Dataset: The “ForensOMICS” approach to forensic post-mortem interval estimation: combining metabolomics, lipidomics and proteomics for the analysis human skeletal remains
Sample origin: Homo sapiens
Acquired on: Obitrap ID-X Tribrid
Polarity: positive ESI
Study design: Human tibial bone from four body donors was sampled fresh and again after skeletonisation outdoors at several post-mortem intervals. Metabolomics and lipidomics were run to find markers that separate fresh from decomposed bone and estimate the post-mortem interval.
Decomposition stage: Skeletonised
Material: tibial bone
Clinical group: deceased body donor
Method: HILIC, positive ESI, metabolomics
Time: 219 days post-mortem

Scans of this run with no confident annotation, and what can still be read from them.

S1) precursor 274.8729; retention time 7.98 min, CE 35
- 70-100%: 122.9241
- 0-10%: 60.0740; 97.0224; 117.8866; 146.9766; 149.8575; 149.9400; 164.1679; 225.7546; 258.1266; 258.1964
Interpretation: Likely inorganic or metal-containing ion. Confidence 0.65.

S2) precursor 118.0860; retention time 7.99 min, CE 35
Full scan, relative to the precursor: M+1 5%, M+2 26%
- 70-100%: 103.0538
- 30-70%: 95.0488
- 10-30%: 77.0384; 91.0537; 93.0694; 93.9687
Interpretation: Ion formula C5H12NO2+; adduct and structure open. Much of the strong signal is not assigned to this ion.

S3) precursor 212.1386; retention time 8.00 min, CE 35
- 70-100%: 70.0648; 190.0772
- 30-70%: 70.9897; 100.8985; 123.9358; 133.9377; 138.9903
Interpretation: Ion formula C10H18N3O2+; adduct and structure open. This scan alone may not settle the call. Much of the strong signal is not assigned to this ion. The spectrum may be mixed.

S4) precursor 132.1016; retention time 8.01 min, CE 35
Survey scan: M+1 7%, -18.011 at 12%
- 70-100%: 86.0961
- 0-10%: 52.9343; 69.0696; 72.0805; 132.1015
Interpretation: [M+H]+ of C6H13NO2; a weak lead is Leucine, CC(C)CC(N)C(=O)O or something close to it. Class: Carboxylic acids and derivatives. Confidence 0.55.
Annotated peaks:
  132.1015 = C6H14NO2+ precursor
  86.0961 = C5H12N+ loss of CH2O2
Chance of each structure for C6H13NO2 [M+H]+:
  Leucine, CC(C)CC(N)C(=O)O: 55%
  Isoleucine, CCC(C)C(N)C(=O)O: 9%
  none of these: 36%

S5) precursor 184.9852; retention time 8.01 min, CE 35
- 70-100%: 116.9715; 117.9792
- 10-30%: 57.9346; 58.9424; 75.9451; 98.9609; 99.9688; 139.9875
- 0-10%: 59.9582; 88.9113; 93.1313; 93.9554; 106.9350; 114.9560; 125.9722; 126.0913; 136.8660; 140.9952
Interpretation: Likely inorganic or metal-containing ion. Confidence 0.80.

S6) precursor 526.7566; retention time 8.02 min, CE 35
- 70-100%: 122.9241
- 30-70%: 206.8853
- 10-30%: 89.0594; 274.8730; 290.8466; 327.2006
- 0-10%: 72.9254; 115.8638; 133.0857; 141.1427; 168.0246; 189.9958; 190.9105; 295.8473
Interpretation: Likely inorganic or metal-containing ion. Confidence 0.80.

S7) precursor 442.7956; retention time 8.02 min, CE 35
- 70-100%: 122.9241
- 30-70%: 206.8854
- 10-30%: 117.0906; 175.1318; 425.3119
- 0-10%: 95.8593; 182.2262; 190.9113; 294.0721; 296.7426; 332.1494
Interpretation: Likely inorganic or metal-containing ion. This scan alone may not settle the call. Confidence 0.78. The spectrum may be mixed.

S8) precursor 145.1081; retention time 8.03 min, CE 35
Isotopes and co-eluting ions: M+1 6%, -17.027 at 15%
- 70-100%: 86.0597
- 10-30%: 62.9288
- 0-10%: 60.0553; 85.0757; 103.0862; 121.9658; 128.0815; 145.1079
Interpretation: [M+H]+ of C5H12N4O; best candidate, uncertain: 4-guanidinobutanamide, NC(=O)CCCN=C(N)N. Confidence 0.68.
Annotated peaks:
  145.1079 = C5H13N4O+ precursor
  128.0815 = C5H10N3O+ loss of NH3
  86.0597 = C4H8NO+ loss of CH5N3
  85.0757 = C4H9N2+ loss of CH4N2O
Chance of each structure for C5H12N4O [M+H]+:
  4-guanidinobutanamide, NC(=O)CCCN=C(N)N: 68%
  4-(hydrazinylmethylideneamino)butanamide, NN=CNCCCC(N)=O: 6%
  2-(4-nitrosobutyl)guanidine, NC(N)=NCCCCN=O: 3%
  none of these: 23%

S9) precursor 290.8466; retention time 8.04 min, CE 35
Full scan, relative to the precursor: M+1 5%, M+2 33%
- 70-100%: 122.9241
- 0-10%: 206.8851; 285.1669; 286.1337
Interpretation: Likely inorganic or metal-containing ion. Confidence 0.65.

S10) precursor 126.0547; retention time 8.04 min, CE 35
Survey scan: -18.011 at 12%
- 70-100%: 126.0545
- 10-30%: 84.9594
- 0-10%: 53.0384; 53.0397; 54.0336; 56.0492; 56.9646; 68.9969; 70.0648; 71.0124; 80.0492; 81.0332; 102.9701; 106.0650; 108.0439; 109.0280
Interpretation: C6H8NO2+; most likely C6H7NO2 as [M+H]+. No structure assigned. Confidence 0.76.
Annotated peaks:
  126.0545 = C6H8NO2+ precursor
  109.0280 = C6H5O2+ loss of NH3
  108.0439 = C6H6NO+ loss of H2O
  81.0332 = C5H5O+ loss of CH3NO
  80.0492 = C5H6N+ loss of CH2O2
  71.0124 = C3H3O2+ loss of C3H5N
  70.0648 = C4H8N+ loss of C2O2
  68.9969 = C3HO2+ loss of C3H7N
  56.0492 = C3H6N+ loss of C3H2O2
  54.0336 = C3H4N+ loss of C3H4O2
  53.0384 = C4H5+ loss of C2H3NO2
Chance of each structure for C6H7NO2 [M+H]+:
  2-methyl-4H-1,4-oxazepin-5-one, CC1=CNC(=O)C=CO1: 5%
  5-hydroxy-2-methyl-3H-pyridin-4-one, CC1=NC=C(O)C(=O)C1: 4%
  5-hydroxy-6-methyl-3H-pyridin-4-one, CC1=C(O)C(=O)CC=N1: 3%
  none of these: 88%

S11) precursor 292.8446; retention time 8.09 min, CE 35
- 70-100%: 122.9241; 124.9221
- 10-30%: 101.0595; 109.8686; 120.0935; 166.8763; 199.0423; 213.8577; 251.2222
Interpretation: Likely inorganic or metal-containing ion. Confidence 0.80.

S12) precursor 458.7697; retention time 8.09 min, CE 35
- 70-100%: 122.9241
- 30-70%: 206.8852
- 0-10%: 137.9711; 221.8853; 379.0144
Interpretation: Likely inorganic or metal-containing ion. Confidence 0.65.

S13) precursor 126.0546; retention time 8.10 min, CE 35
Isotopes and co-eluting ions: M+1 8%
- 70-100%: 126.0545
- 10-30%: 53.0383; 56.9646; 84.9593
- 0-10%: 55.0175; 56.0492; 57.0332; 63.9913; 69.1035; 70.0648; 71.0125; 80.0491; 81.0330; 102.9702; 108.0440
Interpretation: C6H8NO2+; most likely C6H7NO2 as [M+H]+. No structure assigned. Confidence 0.79.
Annotated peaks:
  126.0545 = C6H8NO2+ precursor
  108.0440 = C6H6NO+ loss of H2O
  81.0330 = C5H5O+ loss of CH3NO
  80.0491 = C5H6N+ loss of CH2O2
  71.0125 = C3H3O2+ loss of C3H5N
  70.0648 = C4H8N+ loss of C2O2
  57.0332 = C3H5O+ loss of C3H3NO
  56.0492 = C3H6N+ loss of C3H2O2
  55.0175 = C3H3O+ loss of C3H5NO
  53.0383 = C4H5+ loss of C2H3NO2
Chance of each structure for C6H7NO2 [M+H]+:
  7-methyl-4H-1,4-oxazepin-5-one, CC1=CC(=O)NC=CO1: 9%
  2-methyl-4H-1,4-oxazepin-5-one, CC1=CNC(=O)C=CO1: 6%
  Cc1occc(=O)c1N (in silico): 4%
  2-methyl-1,4-oxazepin-6-ol, CC1=CN=CC(O)=CO1: 3%
  Cc1c(N)occc1=O (in silico): 3%
  none of these: 75%

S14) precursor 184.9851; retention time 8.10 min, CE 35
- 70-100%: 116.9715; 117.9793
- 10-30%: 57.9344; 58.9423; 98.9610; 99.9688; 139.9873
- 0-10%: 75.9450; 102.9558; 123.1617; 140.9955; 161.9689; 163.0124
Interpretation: Likely inorganic or metal-containing ion. Confidence 0.80.

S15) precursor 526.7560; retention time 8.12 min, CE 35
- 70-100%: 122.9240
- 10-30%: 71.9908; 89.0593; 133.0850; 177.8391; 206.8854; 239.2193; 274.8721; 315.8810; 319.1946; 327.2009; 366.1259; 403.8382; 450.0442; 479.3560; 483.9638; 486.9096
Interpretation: Likely inorganic or metal-containing ion. This scan alone may not settle the call. Confidence 0.78. The spectrum may be mixed.

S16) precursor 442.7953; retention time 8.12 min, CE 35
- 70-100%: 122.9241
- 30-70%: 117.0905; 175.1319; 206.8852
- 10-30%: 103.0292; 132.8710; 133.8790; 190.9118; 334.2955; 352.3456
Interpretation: Likely inorganic or metal-containing ion. This scan alone may not settle the call. Confidence 0.78. The spectrum may be mixed.

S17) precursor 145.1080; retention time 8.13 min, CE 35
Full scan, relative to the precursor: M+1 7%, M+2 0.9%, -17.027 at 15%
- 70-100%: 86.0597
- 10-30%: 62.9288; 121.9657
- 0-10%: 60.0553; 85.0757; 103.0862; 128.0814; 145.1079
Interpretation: Likely 4-guanidinobutanamide, NC(=O)CCCN=C(N)N (C5H12N4O, [M+H]+). Class: Carboxylic acids and derivatives. Confidence 0.82.
Annotated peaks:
  145.1079 = C5H13N4O+ precursor
  128.0814 = C5H10N3O+ loss of NH3
  86.0597 = C4H8NO+ from *CCCC(N)=O
  85.0757 = C4H9N2+ loss of CH4N2O
Chance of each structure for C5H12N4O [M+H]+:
  4-guanidinobutanamide, NC(=O)CCCN=C(N)N: 82%
  4-(hydrazinylmethylideneamino)butanamide, NN=CNCCCC(N)=O: 4%
  none of these: 14%

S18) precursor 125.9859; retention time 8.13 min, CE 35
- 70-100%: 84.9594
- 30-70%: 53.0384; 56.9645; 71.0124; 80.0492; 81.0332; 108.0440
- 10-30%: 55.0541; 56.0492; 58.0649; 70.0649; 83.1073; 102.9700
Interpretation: No formula scored well. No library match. The spectrum may be mixed.

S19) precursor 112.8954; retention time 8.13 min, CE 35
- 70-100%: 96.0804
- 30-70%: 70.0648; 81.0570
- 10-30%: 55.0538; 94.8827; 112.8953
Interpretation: No formula scored well. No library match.
